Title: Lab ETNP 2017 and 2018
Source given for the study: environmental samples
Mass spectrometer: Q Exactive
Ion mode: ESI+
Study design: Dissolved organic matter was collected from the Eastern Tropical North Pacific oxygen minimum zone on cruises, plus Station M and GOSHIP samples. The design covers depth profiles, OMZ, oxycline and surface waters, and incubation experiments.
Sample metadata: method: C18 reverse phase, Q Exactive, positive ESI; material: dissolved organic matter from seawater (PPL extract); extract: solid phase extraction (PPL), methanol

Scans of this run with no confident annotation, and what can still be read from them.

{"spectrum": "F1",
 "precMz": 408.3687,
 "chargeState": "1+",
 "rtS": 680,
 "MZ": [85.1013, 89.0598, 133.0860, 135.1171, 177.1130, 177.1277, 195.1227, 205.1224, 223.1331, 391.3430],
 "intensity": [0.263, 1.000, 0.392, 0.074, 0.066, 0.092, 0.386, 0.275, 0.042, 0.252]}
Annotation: Tentatively 2-[2-[2-(2-tetradecoxyethoxy)ethoxy]ethoxy]ethanol, CCCCCCCCCCCCCCOCCOCCOCCOCCO or a related isomer (C22H46O5, [M+NH4]+). Class: Organooxygen compounds. (p = 0.66).
Peak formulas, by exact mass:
  85.1013 C6H13+
  135.1171 C10H15+
  177.1277 C12H17O+
  195.1227 C8H19O5+
  391.3430 C22H47O5+ (loss of NH3)
Candidates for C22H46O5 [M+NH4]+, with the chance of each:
  2-[2-[2-(2-tetradecoxyethoxy)ethoxy]ethoxy]ethanol, CCCCCCCCCCCCCCOCCOCCOCCOCCO 0.66
  something else 0.34

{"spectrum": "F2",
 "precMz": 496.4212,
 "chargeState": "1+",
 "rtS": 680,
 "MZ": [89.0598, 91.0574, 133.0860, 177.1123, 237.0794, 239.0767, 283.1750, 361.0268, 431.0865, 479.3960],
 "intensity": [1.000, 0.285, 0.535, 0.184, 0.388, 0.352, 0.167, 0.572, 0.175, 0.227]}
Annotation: Tentatively 3,6,9,12,15,18-Hexaoxadotriacontan-1-ol, CCCCCCCCCCCCCCOCCOCCOCCOCCOCCOCCO or a related isomer (C26H54O7, [M+NH4]+).

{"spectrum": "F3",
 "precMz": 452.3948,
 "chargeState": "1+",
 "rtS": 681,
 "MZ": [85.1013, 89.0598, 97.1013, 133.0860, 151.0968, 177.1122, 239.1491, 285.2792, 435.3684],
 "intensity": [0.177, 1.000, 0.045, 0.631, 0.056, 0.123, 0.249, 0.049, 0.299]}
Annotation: Tentatively CCCCCCCCCCCCCCOCCOCCOCCOCCOCCO or a related isomer (C24H50O6, [M+NH4]+). Class: Organooxygen compounds. (p = 0.55).
Peak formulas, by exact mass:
  85.1013 C6H13+
  97.1013 C7H13+
  151.0968 C6H15O4+
  239.1491 C10H23O6+
  435.3684 C24H51O6+ (loss of NH3)
Candidates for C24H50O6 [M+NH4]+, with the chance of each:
  CCCCCCCCCCCCCCOCCOCCOCCOCCOCCO 0.55
  something else 0.45

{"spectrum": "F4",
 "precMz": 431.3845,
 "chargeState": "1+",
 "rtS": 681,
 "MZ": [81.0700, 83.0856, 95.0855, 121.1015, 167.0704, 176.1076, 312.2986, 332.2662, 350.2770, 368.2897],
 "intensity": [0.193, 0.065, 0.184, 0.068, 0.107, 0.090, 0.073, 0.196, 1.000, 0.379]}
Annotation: Tentative composition C24H51N2O4+. Another ion of the same compound would help confirm this. Much of the strong signal is not assigned to this ion.

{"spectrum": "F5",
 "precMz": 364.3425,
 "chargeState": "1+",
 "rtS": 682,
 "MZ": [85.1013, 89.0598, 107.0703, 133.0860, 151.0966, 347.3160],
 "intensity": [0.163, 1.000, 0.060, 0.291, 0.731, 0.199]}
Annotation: Tentatively 2-[2-(2-tetradecoxyethoxy)ethoxy]ethanol, CCCCCCCCCCCCCCOCCOCCOCCO or a related isomer (C20H42O4, [M+NH4]+). Class: Organooxygen compounds. (p = 0.61).
Peak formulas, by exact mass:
  85.1013 C6H13+
  107.0703 C4H11O3+
  151.0966 C6H15O4+
  347.3160 C20H43O4+ (loss of NH3)
Candidates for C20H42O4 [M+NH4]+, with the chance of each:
  2-[2-(2-tetradecoxyethoxy)ethoxy]ethanol, CCCCCCCCCCCCCCOCCOCCOCCO 0.61
  something else 0.39

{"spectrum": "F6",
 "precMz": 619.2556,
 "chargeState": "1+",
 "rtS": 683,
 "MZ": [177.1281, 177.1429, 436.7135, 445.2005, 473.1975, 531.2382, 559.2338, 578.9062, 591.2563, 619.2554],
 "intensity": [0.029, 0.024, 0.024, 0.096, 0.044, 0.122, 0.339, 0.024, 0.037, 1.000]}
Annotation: Likely formula C36H34N4O6 ([M+H]+, ion C36H35N4O6+). Class: Tetrapyrroles and derivatives. A better scan would help confirm this. (p = 0.90).
Peak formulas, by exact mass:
  177.1281 C12H17O+
  445.2005 C28H29O5+
  473.1975 C30H25N4O2+
  531.2382 C33H31N4O3+ (loss of C3H4O3)
  559.2338 C34H31N4O4+ (loss of C2H4O2)
  619.2554 precursor

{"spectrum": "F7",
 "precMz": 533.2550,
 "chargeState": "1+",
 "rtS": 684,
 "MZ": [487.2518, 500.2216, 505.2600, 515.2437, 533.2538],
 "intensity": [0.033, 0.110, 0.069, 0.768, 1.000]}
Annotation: Likely formula C33H32N4O3 ([M+H]+, ion C33H33N4O3+). Class: Tetrapyrroles and derivatives. (p = 0.79).
Peak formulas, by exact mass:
  500.2216 C32H28N4O2+•
  505.2600 C32H33N4O2+ (loss of CO)
  515.2437 C33H31N4O2+ (loss of H2O)
  533.2538 precursor

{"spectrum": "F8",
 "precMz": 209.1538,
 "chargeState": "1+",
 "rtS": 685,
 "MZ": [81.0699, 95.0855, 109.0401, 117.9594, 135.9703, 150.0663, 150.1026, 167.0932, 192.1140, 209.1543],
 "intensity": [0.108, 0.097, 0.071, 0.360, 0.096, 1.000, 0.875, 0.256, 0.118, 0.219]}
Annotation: The ion is C13H21O2+. A better scan would help confirm this.
